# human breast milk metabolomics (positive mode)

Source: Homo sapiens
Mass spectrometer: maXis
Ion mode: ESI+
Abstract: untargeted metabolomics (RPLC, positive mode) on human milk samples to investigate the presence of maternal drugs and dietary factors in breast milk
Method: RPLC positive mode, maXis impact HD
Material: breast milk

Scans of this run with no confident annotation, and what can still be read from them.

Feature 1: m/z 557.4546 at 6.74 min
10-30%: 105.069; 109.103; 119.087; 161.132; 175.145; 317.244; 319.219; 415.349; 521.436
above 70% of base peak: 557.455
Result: Tentative composition C36H61O4+. A better scan would help confirm this. Estimated probability 0.79.
Assigned peaks: m/z 557.455 C36H61O4+ (precursor) | m/z 521.436 C36H57O2+ loss of 2 H2O | m/z 161.132 C12H17+ | m/z 119.087 C9H11+ | m/z 109.103 C8H13+ | m/z 105.069 C8H9+

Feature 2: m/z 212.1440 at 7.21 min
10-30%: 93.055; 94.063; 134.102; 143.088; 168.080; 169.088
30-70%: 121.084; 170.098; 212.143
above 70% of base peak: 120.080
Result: Likely formula C15H17N ([M+H]+, ion C15H18N+).

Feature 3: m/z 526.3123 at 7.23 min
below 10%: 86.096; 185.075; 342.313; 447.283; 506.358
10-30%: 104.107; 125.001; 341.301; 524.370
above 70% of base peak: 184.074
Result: Likely the lipid LPS 18:0 (C24H48NO9P, [M+H]+). Estimated probability 0.73.
Assigned peaks: m/z 184.074 C5H15NO4P+ | m/z 125.001 C2H6O4P+ | m/z 104.107 C5H14NO+ | m/z 86.096 C5H12N+

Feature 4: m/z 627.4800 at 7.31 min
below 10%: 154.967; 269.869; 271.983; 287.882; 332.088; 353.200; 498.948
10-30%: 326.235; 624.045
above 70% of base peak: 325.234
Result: A weak lead: MG 14:0, C17H34O4, [2M+Na]+. This ion alone may not settle the call. Estimated probability 0.66.
Assigned peaks: m/z 325.234 C17H34NaO4+

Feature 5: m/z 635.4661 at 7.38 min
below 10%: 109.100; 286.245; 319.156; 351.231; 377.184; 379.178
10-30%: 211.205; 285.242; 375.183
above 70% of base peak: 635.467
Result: Tentative composition C34H68O8P+.

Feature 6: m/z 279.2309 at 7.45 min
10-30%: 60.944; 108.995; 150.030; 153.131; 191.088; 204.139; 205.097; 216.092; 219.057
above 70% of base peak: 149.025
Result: Tentative composition C18H31O2+. A better scan would help confirm this. Some main peaks are unassigned, so the spectrum may be mixed.

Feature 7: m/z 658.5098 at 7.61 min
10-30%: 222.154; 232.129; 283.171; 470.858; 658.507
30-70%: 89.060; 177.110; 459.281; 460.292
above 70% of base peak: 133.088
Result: Tentative composition C33H72NO11+. A better scan would help confirm this.

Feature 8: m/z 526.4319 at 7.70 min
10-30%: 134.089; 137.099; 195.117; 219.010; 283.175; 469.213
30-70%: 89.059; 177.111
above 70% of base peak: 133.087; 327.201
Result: Likely formula C27H56O8 ([M+NH4]+, ion C27H60NO8+). A better scan would help confirm this. Estimated probability 0.90.
Possible structures for C27H56O8 [M+NH4]+ (probability): CCCCCCCCCCCCCOCCOCCOCCOCCOCCOCCOCCO 14% | CCCCCCCCCCCC(C)OCCOCCOCCOCCOCCOCCOCCO (in silico) 8% | not listed 78%
Assigned peaks: m/z 327.201 C14H31O8+ | m/z 283.175 C12H27O7+ | m/z 195.117 C15H15+

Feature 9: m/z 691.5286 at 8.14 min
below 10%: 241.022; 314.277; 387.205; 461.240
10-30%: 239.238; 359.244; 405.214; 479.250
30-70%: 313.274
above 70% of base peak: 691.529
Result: Tentative composition C38H76O8P+.

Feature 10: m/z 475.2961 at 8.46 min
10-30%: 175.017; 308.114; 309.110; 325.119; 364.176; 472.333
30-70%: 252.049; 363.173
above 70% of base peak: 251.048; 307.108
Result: Likely formula C28H43O4P ([M+H]+, ion C28H44O4P+). Class: Organic phosphoric acids and derivatives. A better scan would help confirm this. Estimated probability 0.87.
Possible structures for C28H43O4P [M+H]+ (probability): bis(2,4-ditert-butylphenyl) hydrogen phosphate, CC(C)(C)c1ccc(OP(=O)(O)Oc2ccc(C(C)(C)C)cc2C(C)(C)C)c(C(C)(C)C)c1 47% | not listed 53%
Assigned peaks: m/z 363.173 C20H28O4P+ | m/z 307.108 C16H20O4P+

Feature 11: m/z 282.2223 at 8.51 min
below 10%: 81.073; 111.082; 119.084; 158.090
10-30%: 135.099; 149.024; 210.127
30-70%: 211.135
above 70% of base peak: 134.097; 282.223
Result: Likely formula C20H27N ([M+H]+, ion C20H28N+). Estimated probability 0.77.
Possible structures for C20H27N [M+H]+ (probability): DBDPA, CC(C)(C)c1ccc(Nc2ccc(C(C)(C)C)cc2)cc1 45% | N-phenyl-4-(2,4,4-trimethylpentan-2-yl)aniline, CC(C)(C)CC(C)(C)c1ccc(Nc2ccccc2)cc1 26% | not listed 29%
Assigned peaks: m/z 282.223 C20H28N+ (precursor) | m/z 210.127 C15H16N+ loss of C5H12 | m/z 134.097 C9H12N+ | m/z 119.084 C9H11+

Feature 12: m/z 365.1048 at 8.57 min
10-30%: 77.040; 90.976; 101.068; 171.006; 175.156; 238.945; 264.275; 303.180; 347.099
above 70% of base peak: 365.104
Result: Tentative composition C12H22NaO11+. A better scan would help confirm this.

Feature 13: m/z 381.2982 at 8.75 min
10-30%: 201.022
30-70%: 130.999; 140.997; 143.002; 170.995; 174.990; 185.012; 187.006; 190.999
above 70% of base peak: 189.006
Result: The ion is C21H42NaO4+. This ion alone may not settle the call. Some main peaks are unassigned, so the spectrum may be mixed.

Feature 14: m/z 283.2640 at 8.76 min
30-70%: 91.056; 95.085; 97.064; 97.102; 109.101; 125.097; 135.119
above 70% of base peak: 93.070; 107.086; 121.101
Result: Likely formula C18H34O2 ([M+H]+, ion C18H35O2+). Class: Fatty Acyls. Estimated probability 0.85.
Assigned peaks: m/z 125.097 C8H13O+ | m/z 121.101 C9H13+ | m/z 109.101 C8H13+ | m/z 107.086 C8H11+ | m/z 97.102 C7H13+ | m/z 97.064 C6H9O+ | m/z 95.085 C7H11+ | m/z 93.070 C7H9+ | m/z 91.056 C7H7+

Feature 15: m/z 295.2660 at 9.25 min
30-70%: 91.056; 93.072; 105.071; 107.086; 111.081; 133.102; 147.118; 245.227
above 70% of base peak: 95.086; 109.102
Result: Likely the lipid FA 18:2 methyl ester (C19H34O2, [M+H]+). Estimated probability 0.76.
Assigned peaks: m/z 245.227 C18H29+ loss of CH6O2 | m/z 147.118 C11H15+ | m/z 133.102 C10H13+ | m/z 111.081 C7H11O+ | m/z 109.102 C8H13+ | m/z 107.086 C8H11+ | m/z 105.071 C8H9+ | m/z 95.086 C7H11+ | m/z 93.072 C7H9+

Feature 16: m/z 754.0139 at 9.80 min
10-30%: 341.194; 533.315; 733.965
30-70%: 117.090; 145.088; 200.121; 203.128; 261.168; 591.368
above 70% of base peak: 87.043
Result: By mass alone: 87.043 C4H7O2+.

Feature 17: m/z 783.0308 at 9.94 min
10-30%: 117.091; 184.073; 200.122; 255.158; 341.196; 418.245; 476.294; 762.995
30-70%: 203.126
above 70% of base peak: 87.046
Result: By mass alone: 87.046 C4H7O2+.

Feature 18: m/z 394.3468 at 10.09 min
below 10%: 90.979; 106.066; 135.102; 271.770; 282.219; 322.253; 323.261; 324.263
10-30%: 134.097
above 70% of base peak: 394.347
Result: Likely formula C28H43N ([M+H]+, ion C28H44N+). A better scan would help confirm this. Estimated probability 0.92.
Possible structures for C28H43N [M+H]+ (probability): DODPA, CC(C)(C)CC(C)(C)c1ccc(Nc2ccc(C(C)(C)CC(C)(C)C)cc2)cc1 30% | CCC(C)CC(C)(C)c1ccc(Nc2ccc(C(C)(C)CC(C)(C)C)cc2)cc1 7% | not listed 63%
Assigned peaks: m/z 394.347 C28H44N+ (precursor) | m/z 322.253 C23H32N+ loss of C5H12 | m/z 134.097 C9H12N+ | m/z 106.066 C7H8N+

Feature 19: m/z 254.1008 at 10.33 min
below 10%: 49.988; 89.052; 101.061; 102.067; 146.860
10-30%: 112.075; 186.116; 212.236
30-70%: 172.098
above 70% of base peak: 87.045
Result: [M+Na]+ of C10H17NO5; best candidate, uncertain: 2-[acetyl(2-acetyloxyethyl)amino]ethyl acetate, CC(=O)OCCN(CCOC(C)=O)C(C)=O. A better scan would help confirm this. Estimated probability 0.59.
Possible structures for C10H17NO5 [M+Na]+ (probability): 2-[acetyl(2-acetyloxyethyl)amino]ethyl acetate, CC(=O)OCCN(CCOC(C)=O)C(C)=O 59% | not listed 41%
Assigned peaks: m/z 172.098 C8H14NO3+ loss of C2H3NaO2 | m/z 101.061 C5H9O2+ | m/z 87.045 C4H7O2+

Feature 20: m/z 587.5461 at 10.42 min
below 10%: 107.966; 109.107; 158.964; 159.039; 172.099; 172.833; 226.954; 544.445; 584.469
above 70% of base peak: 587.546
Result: Tentative composition C36H72N2NaO2+. This ion alone may not settle the call.

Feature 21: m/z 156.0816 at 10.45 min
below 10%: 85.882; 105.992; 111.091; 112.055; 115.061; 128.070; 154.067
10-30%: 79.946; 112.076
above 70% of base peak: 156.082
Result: Tentative composition C11H10N+. A better scan would help confirm this.

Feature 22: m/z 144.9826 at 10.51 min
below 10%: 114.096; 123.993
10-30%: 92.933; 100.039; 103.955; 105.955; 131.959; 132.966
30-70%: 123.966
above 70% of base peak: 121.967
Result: Reads as inorganic or metal-containing ion. Estimated probability 0.80.

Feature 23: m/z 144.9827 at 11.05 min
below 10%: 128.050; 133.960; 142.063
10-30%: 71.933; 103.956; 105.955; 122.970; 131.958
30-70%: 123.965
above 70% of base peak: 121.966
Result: Reads as inorganic or metal-containing ion. Estimated probability 0.80.

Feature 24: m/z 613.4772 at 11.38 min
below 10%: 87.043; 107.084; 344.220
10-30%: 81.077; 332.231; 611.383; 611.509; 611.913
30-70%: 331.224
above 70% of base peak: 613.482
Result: By mass alone: 87.043 C4H7O2+.

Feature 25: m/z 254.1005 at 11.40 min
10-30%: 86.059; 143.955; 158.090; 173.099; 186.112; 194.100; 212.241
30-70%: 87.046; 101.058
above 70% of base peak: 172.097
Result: [M+Na]+ of C10H17NO5; best candidate, uncertain: 2-[acetyl(2-acetyloxyethyl)amino]ethyl acetate, CC(=O)OCCN(CCOC(C)=O)C(C)=O. A better scan would help confirm this. Estimated probability 0.59.
Possible structures for C10H17NO5 [M+Na]+ (probability): 2-[acetyl(2-acetyloxyethyl)amino]ethyl acetate, CC(=O)OCCN(CCOC(C)=O)C(C)=O 59% | not listed 41%
Assigned peaks: m/z 172.097 C8H14NO3+ loss of C2H3NaO2 | m/z 87.046 C4H7O2+ | m/z 86.059 C4H8NO+

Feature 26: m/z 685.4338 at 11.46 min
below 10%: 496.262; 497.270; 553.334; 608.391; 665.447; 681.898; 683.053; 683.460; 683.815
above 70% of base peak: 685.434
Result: Tentative composition C42H63NaO4P+. This ion alone may not settle the call.

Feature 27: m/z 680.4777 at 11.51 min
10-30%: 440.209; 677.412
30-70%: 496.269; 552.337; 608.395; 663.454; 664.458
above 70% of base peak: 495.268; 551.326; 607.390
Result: Tentative composition C42H67NO4P+. Class: Organic phosphoric acids and derivatives. Estimated probability 0.86.
Assigned peaks: m/z 664.458 C41H63NO4P+ loss of CH4 | m/z 663.454 C42H64O4P+ loss of NH3 | m/z 607.390 C38H56O4P+ loss of C4H11N | m/z 551.326 C34H48O4P+ | m/z 495.268 C30H40O4P+

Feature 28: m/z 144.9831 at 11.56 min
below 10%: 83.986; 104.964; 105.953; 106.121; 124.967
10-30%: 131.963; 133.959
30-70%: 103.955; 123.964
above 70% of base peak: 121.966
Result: Reads as inorganic or metal-containing ion. Estimated probability 0.80.

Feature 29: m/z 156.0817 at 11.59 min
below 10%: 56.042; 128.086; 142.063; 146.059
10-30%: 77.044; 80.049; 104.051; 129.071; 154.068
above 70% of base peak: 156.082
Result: Likely formula C11H9N ([M+H]+, ion C11H10N+).

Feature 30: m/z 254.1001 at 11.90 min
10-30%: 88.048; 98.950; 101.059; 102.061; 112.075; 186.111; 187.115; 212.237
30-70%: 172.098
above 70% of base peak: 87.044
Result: Tentative composition C10H17NNaO5+. Estimated probability 0.56.
Possible structures for C10H17NO5 [M+Na]+ (probability): 2-[acetyl(2-acetyloxyethyl)amino]ethyl acetate, CC(=O)OCCN(CCOC(C)=O)C(C)=O 40% | not listed 60%
Assigned peaks: m/z 172.098 C8H14NO3+ loss of C2H3NaO2 | m/z 101.059 C5H9O2+ | m/z 87.044 C4H7O2+

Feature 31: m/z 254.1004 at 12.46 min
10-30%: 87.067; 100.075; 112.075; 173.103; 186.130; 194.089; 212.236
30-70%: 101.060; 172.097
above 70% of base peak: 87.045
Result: [M+Na]+ of C10H17NO5; best candidate, uncertain: 2-[acetyl(2-acetyloxyethyl)amino]ethyl acetate, CC(=O)OCCN(CCOC(C)=O)C(C)=O. A better scan would help confirm this. Estimated probability 0.59.
Possible structures for C10H17NO5 [M+Na]+ (probability): 2-[acetyl(2-acetyloxyethyl)amino]ethyl acetate, CC(=O)OCCN(CCOC(C)=O)C(C)=O 59% | not listed 41%
Assigned peaks: m/z 172.097 C8H14NO3+ loss of C2H3NaO2 | m/z 101.060 C5H9O2+ | m/z 100.075 C5H10NO+ | m/z 87.045 C4H7O2+

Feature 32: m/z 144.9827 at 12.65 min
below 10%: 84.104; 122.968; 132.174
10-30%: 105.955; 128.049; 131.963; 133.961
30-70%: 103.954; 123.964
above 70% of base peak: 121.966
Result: Reads as inorganic or metal-containing ion. Estimated probability 0.80.

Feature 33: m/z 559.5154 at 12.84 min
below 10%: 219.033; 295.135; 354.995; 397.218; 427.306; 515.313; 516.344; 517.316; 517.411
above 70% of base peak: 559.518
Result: Tentative composition C34H68N2NaO2+. This ion alone may not settle the call.

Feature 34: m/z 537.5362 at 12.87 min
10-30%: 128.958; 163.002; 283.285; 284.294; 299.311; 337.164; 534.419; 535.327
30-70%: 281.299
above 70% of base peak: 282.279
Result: Tentative composition C34H69N2O2+. Estimated probability 0.52.
Possible structures for C34H68N2O2 [M+H]+ (probability): N-[2-(hexadecanoylamino)ethyl]hexadecanamide, CCCCCCCCCCCCCCCC(=O)NCCNC(=O)CCCCCCCCCCCCCCC 23% | 2-hexyl-N-[2-(2-hexyldecanoylamino)ethyl]decanamide, CCCCCCCCC(CCCCCC)C(=O)NCCNC(=O)C(CCCCCC)CCCCCCCC 4% | not listed 73%
Assigned peaks: m/z 284.294 C18H38NO+ | m/z 282.279 C18H36NO+ | m/z 281.299 C18H37N2+
